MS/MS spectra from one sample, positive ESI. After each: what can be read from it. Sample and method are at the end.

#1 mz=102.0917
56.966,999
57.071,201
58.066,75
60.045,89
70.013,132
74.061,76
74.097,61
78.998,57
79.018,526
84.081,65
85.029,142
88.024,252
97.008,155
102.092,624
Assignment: Best ion formula, uncertain: C5H12NO+. This scan alone may not settle the call. Some main peaks are unassigned, so the spectrum may be mixed. It comes off at 1.7 min.

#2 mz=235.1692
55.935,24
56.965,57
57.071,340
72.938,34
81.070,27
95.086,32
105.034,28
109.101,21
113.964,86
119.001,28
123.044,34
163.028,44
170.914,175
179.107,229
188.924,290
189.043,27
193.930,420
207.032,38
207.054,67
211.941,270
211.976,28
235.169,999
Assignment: Likely formula C15H22O2 ([M+H]+, ion C15H23O2+). It comes off at 1.6 min.

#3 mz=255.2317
55.055,619 (C4H7+)
55.935,487
57.071,950 (C4H9+)
67.055,323 (C5H7+)
69.070,815 (C5H9+)
71.086,434 (C5H11+)
81.070,655 (C6H9+)
83.086,658 (C6H11+)
93.070,333 (C7H9+)
95.086,564 (C7H11+)
97.102,424 (C7H13+)
107.086,335 (C8H11+)
109.101,301 (C8H13+)
121.101,320 (C9H13+)
135.117,316 (C10H15+)
183.912,389
195.138,353
203.938,285
213.922,999
219.210,384 (C16H27+ (loss of 2 H2O))
236.939,299
255.232,405 (precursor)
Assignment: Ion formula C16H31O2+; adduct and structure open. Estimated probability 0.99. It comes off at 1.7 min.

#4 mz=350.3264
57.071,123 (C4H9+)
73.029,58 (C3H5O2+)
81.075,55
87.045,75 (C4H7O2+)
89.060,559
118.953,56
133.086,69
151.097,999 (C6H15O4+)
153.987,56
314.875,84
317.906,57
326.850,62
Assignment: Tentatively 2-[2-(2-tridecoxyethoxy)ethoxy]ethanol, CCCCCCCCCCCCCOCCOCCOCCO or a related isomer (C19H40O4, [M+NH4]+). Likely class: Organooxygen compounds. Estimated probability 0.52. It comes off at 1.6 min.
Ranked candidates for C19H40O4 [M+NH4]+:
- 2-[2-(2-tridecoxyethoxy)ethoxy]ethanol, CCCCCCCCCCCCCOCCOCCOCCO: 30%
- 2-[2-(2-tridecan-2-yloxyethoxy)ethoxy]ethanol, CCCCCCCCCCCC(C)OCCOCCOCCO: 9%
- other: 61%

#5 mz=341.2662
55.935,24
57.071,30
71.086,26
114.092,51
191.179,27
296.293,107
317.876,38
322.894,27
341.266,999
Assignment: Low-mass fragments fit 114.092 C6H12NO+, 57.071 C4H9+. It comes off at 1.6 min.

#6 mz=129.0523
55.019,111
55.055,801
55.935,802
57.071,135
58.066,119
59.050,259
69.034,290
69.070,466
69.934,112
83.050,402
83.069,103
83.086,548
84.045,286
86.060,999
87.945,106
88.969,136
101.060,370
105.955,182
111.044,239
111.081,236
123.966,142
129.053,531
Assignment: Best ion formula, uncertain: C4H10NaO3+. The call may need more than this one scan. It comes off at 1.7 min.

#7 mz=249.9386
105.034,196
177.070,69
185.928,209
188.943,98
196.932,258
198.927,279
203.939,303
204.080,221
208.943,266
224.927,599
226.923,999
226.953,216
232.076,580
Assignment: Reads as inorganic or metal-containing ion. Estimated probability 0.80. It comes off at 1.6 min.

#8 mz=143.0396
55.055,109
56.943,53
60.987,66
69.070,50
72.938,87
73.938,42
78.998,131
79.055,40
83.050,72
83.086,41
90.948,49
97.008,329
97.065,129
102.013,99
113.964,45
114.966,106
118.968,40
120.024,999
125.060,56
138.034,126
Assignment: Low-mass fragments fit 97.065 C6H9O+, 83.050 C5H7O+, 55.055 C4H7+. It comes off at 1.7 min.

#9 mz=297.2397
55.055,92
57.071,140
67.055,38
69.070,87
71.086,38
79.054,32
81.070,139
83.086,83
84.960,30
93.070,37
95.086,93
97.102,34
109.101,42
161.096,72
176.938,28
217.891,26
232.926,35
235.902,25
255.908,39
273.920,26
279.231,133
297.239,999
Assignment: Candidate ion formulas, none certain: C16H34NaO3+ (78% of fragment height). Low-mass fragments fit 97.102 C7H13+, 95.086 C7H11+, 93.070 C7H9+, 83.086 C6H11+, 81.070 C6H9+, 79.054 C6H7+, 71.086 C5H11+, 69.070 C5H9+, 67.055 C5H7+, 57.071 C4H9+, 55.055 C4H7+. It comes off at 1.7 min.

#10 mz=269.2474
55.055,312 (C4H7+)
57.071,526 (C4H9+)
60.045,158
67.055,233 (C5H7+)
69.070,438 (C5H9+)
70.034,75
70.038,194
71.086,192 (C5H11+)
79.055,181 (C6H7+)
81.071,409 (C6H9+)
83.086,263 (C6H11+)
93.070,141 (C7H9+)
95.086,411 (C7H11+)
97.102,166 (C7H13+)
107.086,216 (C8H11+)
109.101,210 (C8H13+)
121.101,141 (C9H13+)
217.892,120
228.232,999
245.886,135
251.200,259
269.247,481 (precursor)
Assignment: Ion formula C17H33O2+; adduct and structure open. Estimated probability 0.99. It comes off at 1.6 min.

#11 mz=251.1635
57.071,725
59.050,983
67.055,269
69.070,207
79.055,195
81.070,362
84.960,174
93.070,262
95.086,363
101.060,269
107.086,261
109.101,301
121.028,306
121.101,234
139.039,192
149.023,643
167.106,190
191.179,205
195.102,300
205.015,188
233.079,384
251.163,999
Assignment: Precursor loses C4H8 to 195.102. Low-mass fragments fit 139.039 C7H7O3+, 121.101 C9H13+, 109.101 C8H13+, 107.086 C8H11+, 101.060 C5H9O2+, 95.086 C7H11+, 93.070 C7H9+, 81.070 C6H9+, 79.055 C6H7+, 69.070 C5H9+, 67.055 C5H7+, 59.050 C3H7O+, 57.071 C4H9+. It comes off at 1.7 min.

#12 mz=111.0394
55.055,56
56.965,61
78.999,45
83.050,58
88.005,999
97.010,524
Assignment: Unknown. It comes off at 1.7 min.

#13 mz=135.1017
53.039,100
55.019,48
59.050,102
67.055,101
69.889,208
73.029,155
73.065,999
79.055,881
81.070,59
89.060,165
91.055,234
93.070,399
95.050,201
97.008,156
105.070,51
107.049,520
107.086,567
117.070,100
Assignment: [M+H]+ of C6H14O3, probably 2-(2-Ethoxyethoxy)ethanol, CCOCCOCCO. It comes off at 1.6 min.

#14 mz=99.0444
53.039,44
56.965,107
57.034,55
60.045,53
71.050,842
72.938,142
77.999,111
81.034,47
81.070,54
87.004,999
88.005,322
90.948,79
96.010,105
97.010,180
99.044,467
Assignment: Best ion formula, uncertain: C5H7O2+. It comes off at 1.7 min.

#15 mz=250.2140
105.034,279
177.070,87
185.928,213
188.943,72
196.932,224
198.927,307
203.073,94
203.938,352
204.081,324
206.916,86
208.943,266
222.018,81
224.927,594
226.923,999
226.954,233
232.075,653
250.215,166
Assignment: Ion formula C14H29NNaO+; adduct and structure open. This ion alone may not settle the call. Some main peaks are unassigned, so the spectrum may be mixed. It comes off at 1.6 min.

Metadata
Mass spectrometer: Q Exactive
Sample: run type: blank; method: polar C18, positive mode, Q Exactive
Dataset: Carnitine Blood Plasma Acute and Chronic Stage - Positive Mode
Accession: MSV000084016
